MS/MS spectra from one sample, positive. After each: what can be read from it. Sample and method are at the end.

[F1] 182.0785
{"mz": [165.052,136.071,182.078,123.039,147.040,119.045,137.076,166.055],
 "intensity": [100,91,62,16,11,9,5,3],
 "ion": ["C7H10NaO3+","C6H11NNaO+","precursor","","","C6H8NaO+","",""]}
ID: Best ion formula, uncertain: C7H13NNaO3+. This scan alone may not settle the call. (p = 0.75). It comes off at 22 s.

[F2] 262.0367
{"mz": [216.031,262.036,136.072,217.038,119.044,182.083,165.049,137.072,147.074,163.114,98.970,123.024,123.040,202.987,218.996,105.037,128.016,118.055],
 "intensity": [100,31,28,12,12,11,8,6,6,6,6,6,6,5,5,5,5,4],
 "ion": ["C8H10NO4S+","precursor","","","","","","","","","","","","","C7H7O6S+","C4H9OS+","C5H6NOS+",""]}
ID: Likely tyrosine O-sulfate, NC(Cc1ccc(OS(=O)(=O)O)cc1)C(=O)O (C9H11NO6S, [M+H]+). Likely class: Carboxylic acids and derivatives. (p = 0.70). It comes off at 22 s.
Chance of each structure for C9H11NO6S [M+H]+: tyrosine O-sulfate, NC(Cc1ccc(OS(=O)(=O)O)cc1)C(=O)O: 70% | not listed: 30%

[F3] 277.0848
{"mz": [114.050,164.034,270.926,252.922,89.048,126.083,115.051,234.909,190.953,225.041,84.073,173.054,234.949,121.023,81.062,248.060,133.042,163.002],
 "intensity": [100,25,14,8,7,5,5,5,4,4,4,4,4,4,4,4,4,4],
 "ion": ["","C8H6NO3+","","","","","","","","","","C6H9N2O4+","","","","","",""]}
ID: Ion C10H17N2O5S+, likely [M+H]+ of C10H16N2O5S; structure open. Likely class: Carboxylic acids and derivatives. This scan alone may not settle the call. (p = 0.77). It comes off at 24 s.

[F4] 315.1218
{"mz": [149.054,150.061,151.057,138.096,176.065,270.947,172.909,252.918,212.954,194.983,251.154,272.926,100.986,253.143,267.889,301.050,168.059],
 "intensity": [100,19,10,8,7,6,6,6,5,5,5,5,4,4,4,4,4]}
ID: Best ion formula, uncertain: C18H19O5+. This scan alone may not settle the call. Much of the strong signal is not assigned to this ion. It comes off at 24 s.

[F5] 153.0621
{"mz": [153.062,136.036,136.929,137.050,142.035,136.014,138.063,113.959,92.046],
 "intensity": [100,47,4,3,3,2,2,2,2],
 "ion": ["precursor","C5H7NNaO2+","","","","","","",""]}
ID: Best ion formula, uncertain: C5H10N2NaO2+. This scan alone may not settle the call. (p = 0.79). It comes off at 25 s.

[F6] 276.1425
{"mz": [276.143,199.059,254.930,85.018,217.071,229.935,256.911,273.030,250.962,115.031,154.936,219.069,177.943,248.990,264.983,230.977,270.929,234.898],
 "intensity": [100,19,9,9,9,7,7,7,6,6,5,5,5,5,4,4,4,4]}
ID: Best ion formula, uncertain: C12H22NO6+. This scan alone may not settle the call. It comes off at 27 s.

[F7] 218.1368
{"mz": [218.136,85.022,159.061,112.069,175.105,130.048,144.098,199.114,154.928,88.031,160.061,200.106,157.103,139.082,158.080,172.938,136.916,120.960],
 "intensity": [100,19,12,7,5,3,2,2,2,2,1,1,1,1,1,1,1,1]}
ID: The ion is C10H20NO4+. It comes off at 28 s.

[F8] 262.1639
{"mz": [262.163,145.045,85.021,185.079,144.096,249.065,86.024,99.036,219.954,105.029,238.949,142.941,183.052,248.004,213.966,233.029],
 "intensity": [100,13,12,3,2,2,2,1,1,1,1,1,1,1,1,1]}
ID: Best ion formula, uncertain: C12H24NO5+. It comes off at 31 s.

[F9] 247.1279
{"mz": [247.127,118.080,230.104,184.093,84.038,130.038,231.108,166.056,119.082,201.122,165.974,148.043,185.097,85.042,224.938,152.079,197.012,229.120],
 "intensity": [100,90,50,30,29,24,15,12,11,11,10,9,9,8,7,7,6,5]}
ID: The ion is C10H19N2O5+. This scan alone may not settle the call. It comes off at 36 s.

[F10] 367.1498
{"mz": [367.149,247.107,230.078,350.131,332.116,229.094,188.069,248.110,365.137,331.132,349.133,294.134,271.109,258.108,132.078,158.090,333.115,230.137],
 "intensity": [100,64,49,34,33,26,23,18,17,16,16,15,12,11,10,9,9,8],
 "ion": ["precursor","C13H15N2O3+","","","","","C11H10NO2+","","","","","C15H20NO5+","C15H15N2O3+","","","","","C11H20NO4+"]}
ID: Likely Tryptophan 2-C-mannoside, NC(Cc1c(C2OC(CO)C(O)C(O)C2O)[nH]c2ccccc12)C(=O)O or a close isomer (C17H22N2O7, [M+H]+). (p = 0.76). It comes off at 37 s.
Chance of each structure for C17H22N2O7 [M+H]+: Tryptophan 2-C-mannoside, NC(Cc1c(C2OC(CO)C(O)C(O)C2O)[nH]c2ccccc12)C(=O)O: 47% | not listed: 53%

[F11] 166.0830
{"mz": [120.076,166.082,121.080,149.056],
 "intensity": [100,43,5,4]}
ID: Mass differences fit CH2O2 to 120.076. Candidate ion formulas, none certain: C4H12N3O4+ (score 0.82, explains 72%). If right, neutral C4H11N3O4, [M+H]+. If C4H12N3O4+: fragment formulas: 149.056 C4H9N2O4+, 120.076 C3H10N3O2+. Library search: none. It comes off at 39 s.

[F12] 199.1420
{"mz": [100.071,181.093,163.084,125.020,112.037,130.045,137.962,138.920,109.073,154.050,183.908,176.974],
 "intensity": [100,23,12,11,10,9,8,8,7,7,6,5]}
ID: Best ion formula, uncertain: C10H19N2O2+. Another ion of the same compound would help confirm this. Much of the strong signal is not assigned to this ion. It comes off at 39 s.

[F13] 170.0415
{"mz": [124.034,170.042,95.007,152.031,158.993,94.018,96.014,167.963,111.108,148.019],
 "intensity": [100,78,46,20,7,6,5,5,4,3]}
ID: Mass differences fit H2O to 152.031. Candidate ion formulas, none certain: C4H13NO2PS+ (score 0.20, explains 62%). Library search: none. It comes off at 46 s.

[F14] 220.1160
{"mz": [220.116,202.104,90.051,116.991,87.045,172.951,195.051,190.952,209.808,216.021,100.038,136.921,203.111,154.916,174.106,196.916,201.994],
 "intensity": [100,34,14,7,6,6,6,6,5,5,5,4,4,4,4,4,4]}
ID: The ion is C9H18NO5+. This scan alone may not settle the call. It comes off at 53 s.

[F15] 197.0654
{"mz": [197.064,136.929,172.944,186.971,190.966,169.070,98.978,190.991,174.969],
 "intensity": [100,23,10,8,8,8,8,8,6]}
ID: The ion is C7H9N4O3+. This scan alone may not settle the call. It comes off at 54 s.

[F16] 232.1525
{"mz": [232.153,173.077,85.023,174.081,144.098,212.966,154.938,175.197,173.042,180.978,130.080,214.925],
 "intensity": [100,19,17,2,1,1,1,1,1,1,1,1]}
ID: The ion is C11H22NO4+. This scan alone may not settle the call. It comes off at 57 s.

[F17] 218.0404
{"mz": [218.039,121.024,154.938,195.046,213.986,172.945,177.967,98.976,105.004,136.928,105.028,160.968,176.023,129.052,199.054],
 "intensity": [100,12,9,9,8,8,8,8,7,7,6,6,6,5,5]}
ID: The ion is C9H9NNaO4+. Another ion of the same compound would help confirm this. It comes off at 58 s.

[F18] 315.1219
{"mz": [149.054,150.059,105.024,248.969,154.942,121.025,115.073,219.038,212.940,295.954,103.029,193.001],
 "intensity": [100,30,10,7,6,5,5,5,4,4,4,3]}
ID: Best ion formula, uncertain: C18H19O5+. This scan alone may not settle the call. Much of the strong signal is not assigned to this ion. It comes off at 61 s.

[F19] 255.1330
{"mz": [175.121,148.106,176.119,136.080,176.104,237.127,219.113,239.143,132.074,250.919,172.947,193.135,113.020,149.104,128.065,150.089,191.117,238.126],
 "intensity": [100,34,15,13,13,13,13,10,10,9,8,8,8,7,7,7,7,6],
 "ion": ["C11H15N2+","","","","","","C12H15N2O2+","","","","","","","","","C9H12NO+","C11H15N2O+",""]}
ID: [M+H]+ of C12H18N2O4; best candidate, uncertain: pyrraline, NC(CCCCn1c(C=O)ccc1CO)C(=O)O. (p = 0.70). It comes off at 71 s.
Chance of each structure for C12H18N2O4 [M+H]+: pyrraline, NC(CCCCn1c(C=O)ccc1CO)C(=O)O: 70% | not listed: 30%

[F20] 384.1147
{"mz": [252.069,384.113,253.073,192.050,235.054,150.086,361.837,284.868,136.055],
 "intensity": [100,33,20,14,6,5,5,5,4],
 "ion": ["","precursor","","","C7H11N2O7+","C4H12N3O3+","","",""]}
ID: Likely S-N6-succinyladenosine, O=C(O)CC(Nc1ncnc2c1ncn2C1OC(CO)C(O)C1O)C(=O)O (C14H17N5O8, [M+H]+). (p = 0.75). It comes off at 72 s.
Chance of each structure for C14H17N5O8 [M+H]+: S-N6-succinyladenosine, O=C(O)CC(Nc1ncnc2c1ncn2C1OC(CO)C(O)C1O)C(=O)O: 75% | not listed: 25%

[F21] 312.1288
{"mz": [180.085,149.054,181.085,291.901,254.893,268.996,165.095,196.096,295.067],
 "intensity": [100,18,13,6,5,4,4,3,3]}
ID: [M+H]+ of C12H17N5O5; a weak lead is N2,N2-Dimethylguanosine, CN(C)c1nc2c(ncn2C2OC(CO)C(O)C2O)c(=O)[nH]1 or something close to it. (p = 0.55). It comes off at 74 s.
Chance of each structure for C12H17N5O5 [M+H]+: N2,N2-Dimethylguanosine, CN(C)c1nc2c(ncn2C2OC(CO)C(O)C2O)c(=O)[nH]1: 48% | not listed: 52%

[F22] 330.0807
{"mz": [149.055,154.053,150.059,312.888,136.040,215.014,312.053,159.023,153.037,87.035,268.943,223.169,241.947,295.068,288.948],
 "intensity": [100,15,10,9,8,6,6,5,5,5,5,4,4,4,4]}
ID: Best ion formula, uncertain: C13H16NO9+. This scan alone may not settle the call. Much of the strong signal is not assigned to this ion. It comes off at 77 s.

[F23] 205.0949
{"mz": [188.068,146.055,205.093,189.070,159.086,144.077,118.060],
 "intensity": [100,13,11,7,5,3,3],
 "ion": ["C11H10NO2+","","","","","",""]}
ID: [M+H]+ of C11H12N2O2; best candidate, uncertain: Tryptophan, NC(Cc1c[nH]c2ccccc12)C(=O)O. This scan alone may not settle the call. (p = 0.63). It comes off at 81 s.
Chance of each structure for C11H12N2O2 [M+H]+: Tryptophan, NC(Cc1c[nH]c2ccccc12)C(=O)O: 63% | not listed: 37%

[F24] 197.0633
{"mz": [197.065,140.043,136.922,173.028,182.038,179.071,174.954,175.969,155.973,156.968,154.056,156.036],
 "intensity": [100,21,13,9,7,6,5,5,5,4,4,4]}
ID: Mass differences fit HNCO to 154.056. Low-mass fragments fit 140.043 C5H6N3O2+. No formula scored well. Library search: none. It comes off at 86 s.

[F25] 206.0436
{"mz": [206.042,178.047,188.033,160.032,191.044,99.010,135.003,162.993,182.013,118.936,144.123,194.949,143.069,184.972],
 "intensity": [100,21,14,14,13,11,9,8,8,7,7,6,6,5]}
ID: The ion is C10H8NO4+. This scan alone may not settle the call. It comes off at 107 s.

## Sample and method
Species: Homo sapiens
Mass spectrometer: maXis
Sample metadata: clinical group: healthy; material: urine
Dataset: DrugMetabolism
